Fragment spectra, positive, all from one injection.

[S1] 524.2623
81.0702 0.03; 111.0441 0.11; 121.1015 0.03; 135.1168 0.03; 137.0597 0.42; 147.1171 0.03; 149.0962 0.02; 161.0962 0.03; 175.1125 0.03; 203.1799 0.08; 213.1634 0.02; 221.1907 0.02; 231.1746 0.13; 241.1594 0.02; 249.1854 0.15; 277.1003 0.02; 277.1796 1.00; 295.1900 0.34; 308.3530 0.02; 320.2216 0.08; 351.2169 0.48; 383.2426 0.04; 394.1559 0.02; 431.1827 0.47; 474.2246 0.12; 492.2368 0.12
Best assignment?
Mass differences fit CH4O to 492.2368. Formula candidates: C23H43NO10P+ 0.29. Eluted at 3.9 min.

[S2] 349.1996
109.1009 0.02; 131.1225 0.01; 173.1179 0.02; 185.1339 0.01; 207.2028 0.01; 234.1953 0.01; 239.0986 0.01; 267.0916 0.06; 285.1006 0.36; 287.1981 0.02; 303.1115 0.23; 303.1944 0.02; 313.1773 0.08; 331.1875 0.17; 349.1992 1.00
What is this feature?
Tentative composition C20H29O5+. Possibly formed in the source. Eluted at 3.8 min.

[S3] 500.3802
98.9821 0.05; 115.0752 0.07 C6H11O2+; 117.0911 1.00 C6H13O2+; 175.1335 0.42 C9H19O3+; 233.1747 0.11 C12H25O4+; 262.0841 0.04
Annotation?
Likely PPG (8), CC(O)COC(C)COC(C)COC(C)COC(C)COC(C)COC(C)COC(C)CO (C24H50O9, [M+NH4]+). Eluted at 3.8 min.
Structure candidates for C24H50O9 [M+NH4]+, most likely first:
PPG (8), CC(O)COC(C)COC(C)COC(C)COC(C)COC(C)COC(C)COC(C)CO 0.76
OCCCOCCCOCCCOCCCOCCCOCCCOCCCOCCCO 0.05
CC(O)COC(C)COC(C)COC(C)COCC(C)OCC(C)OCC(C)OCC(C)O 0.04
not listed 0.15

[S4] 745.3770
351.1420 0.21; 685.3566 1.00 C36H54NaO11+ loss of C2H4O2; 745.3776 0.56 precursor
Which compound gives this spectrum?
Likely Arvenin II, CC(=O)OC(C)(C)CCC(=O)C(C)(O)C1C(O)CC2(C)C3CC=C4C(CC(OC5OC(CO)C(O)C(O)C5O)C(=O)C4(C)C)C3(C)C(=O)CC12C or a close isomer (C38H58O13, [M+Na]+). Class: Steroids and steroid derivatives. Eluted at 3.8 min.
Structure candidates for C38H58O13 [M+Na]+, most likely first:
Arvenin II, CC(=O)OC(C)(C)CCC(=O)C(C)(O)C1C(O)CC2(C)C3CC=C4C(CC(OC5OC(CO)C(O)C(O)C5O)C(=O)C4(C)C)C3(C)C(=O)CC12C 0.45
not listed 0.55

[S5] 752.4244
83.0493 0.22 C5H7O+; 85.0285 0.22 C4H5O2+; 87.0077 0.05 C3H3O3+; 95.0857 0.06 C7H11+; 105.0184 0.15 C3H5O4+; 107.0855 0.15 C8H11+; 109.0284 0.07 C6H5O2+; 109.1013 0.37 C8H13+; 119.0856 0.06 C9H11+; 121.1010 0.14 C9H13+; 123.0801 0.08 C8H11O+; 125.0958 0.05 C8H13O+; 127.0391 0.18 C6H7O3+; 135.1165 0.08 C10H15+; 137.0959 0.08 C9H13O+; 151.1122 0.08 C10H15O+; 159.1170 0.15 C12H15+; 173.1325 0.17 C13H17+; 177.1272 0.05 C12H17O+; 191.1432 0.14 C13H19O+; 195.1378 0.14 C12H19O2+; 213.1638 0.06 C16H21+; 219.1380 0.06 C14H19O2+; 243.1743 0.08 C17H23O+; 309.2182 0.06; 319.2281 0.08 C20H31O3+; 327.2314 0.90 C22H31O2+; 339.2316 0.16 C23H31O2+; 351.2323 0.24 C24H31O2+; 357.2429 0.14 C23H33O3+; 369.2425 1.00 C24H33O3+; 387.2525 0.18 C24H35O4+; 439.3206 0.25 C29H43O3+; 451.3225 0.39 C30H43O3+; 469.3315 0.62 C30H45O4+; 487.3429 0.14 C30H47O5+
Which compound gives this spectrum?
Tentative composition C39H62NO13+. A better scan would help confirm this. Eluted at 4.0 min.

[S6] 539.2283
89.0387 0.02; 117.0334 0.05 C8H5O+; 133.0648 0.07 C9H9O+; 137.0598 0.25 C8H9O2+ (piece *Cc1ccc(O)c(OC)c1); 145.0285 0.39 C9H5O2+; 149.0598 0.02; 151.0755 0.03; 153.0549 0.03; 163.0754 0.12 C10H11O2+; 177.0548 1.00 C10H9O3+ feruloyl acylium; 195.0652 0.14 C10H11O4+ (piece *OC(=O)C=Cc1ccc(O)c(OC)c1); 295.1330 0.02
What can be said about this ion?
Likely Hanultarin, COc1cc(C=CC(=O)OCC(Cc2ccc(O)c(OC)c2)C(CO)Cc2ccc(O)c(OC)c2)ccc1O (C30H34O9, [M+H]+). Eluted at 4.1 min.
Structure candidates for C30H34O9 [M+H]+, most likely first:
Hanultarin, COc1cc(C=CC(=O)OCC(Cc2ccc(O)c(OC)c2)C(CO)Cc2ccc(O)c(OC)c2)ccc1O 0.75
not listed 0.25

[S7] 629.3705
83.0492 0.13 C5H7O+; 97.0282 0.16 C5H5O2+; 105.0698 0.07 C8H9+; 107.0430 0.06; 107.0855 0.25 C8H11+; 109.1012 1.00 C8H13+; 119.0861 0.09 C9H11+; 121.1015 0.09 C9H13+; 127.0385 0.08 C6H7O3+; 133.1008 0.10 C10H13+; 135.0805 0.59 C9H11O+; 135.1172 0.07 C10H15+; 137.0954 0.07 C9H13O+; 143.0856 0.06 C11H11+; 145.1008 0.07 C11H13+; 147.1178 0.12 C11H15+; 149.0964 0.59 C10H13O+; 151.1127 0.10 C10H15O+; 159.1174 0.14 C12H15+; 161.0963 0.13 C11H13O+; 170.0118 0.07; 171.1169 0.16 C13H15+; 175.1121 0.25 C12H15O+; 177.1278 0.10 C12H17O+; 189.1276 0.27 C13H17O+; 203.1431 0.14 C14H19O+; 219.1377 0.07 C14H19O2+; 307.2032 0.07; 319.2269 0.35 C20H31O3+; 325.2157 0.11 C22H29O2+; 339.2309 0.26 C23H31O2+; 367.2288 0.12 C24H31O3+; 385.2365 0.27 C24H33O4+; 449.3058 0.10 C30H41O3+ loss of C6H12O6; 467.3153 0.33 C30H43O4+ loss of C6H10O5; 563.3380 0.16 C35H47O6+ loss of CH6O3
What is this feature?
Tentative composition C36H53O9+. Eluted at 3.9 min.

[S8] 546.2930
81.0337 0.02; 85.0286 0.44 C4H5O2+; 97.0285 0.34 C5H5O2+; 109.0285 0.02; 115.0390 0.29 C5H7O3+; 127.0389 0.21 C6H7O3+; 133.0495 0.19 C5H9O4+; 133.1007 0.03; 145.0495 0.24 C6H9O4+; 163.0605 0.04; 189.1644 0.15 C14H21+; 217.1591 0.36 C15H21O+; 235.1694 1.00 C15H23O2+; 241.0703 0.05 C11H13O6+; 259.0800 0.02; 349.2000 0.04; 369.7765 0.02; 386.1781 0.02; 491.7228 0.02
Which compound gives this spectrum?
Ion C26H44NO11+, likely [M+NH4]+ of C26H40O11; structure open. Eluted at 3.9 min.

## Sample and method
Organism or sample type: Cucumis melo
MS platform: Q Exactive
This injection: material: root; treatment: uninoculated control
Title: bacterized plants
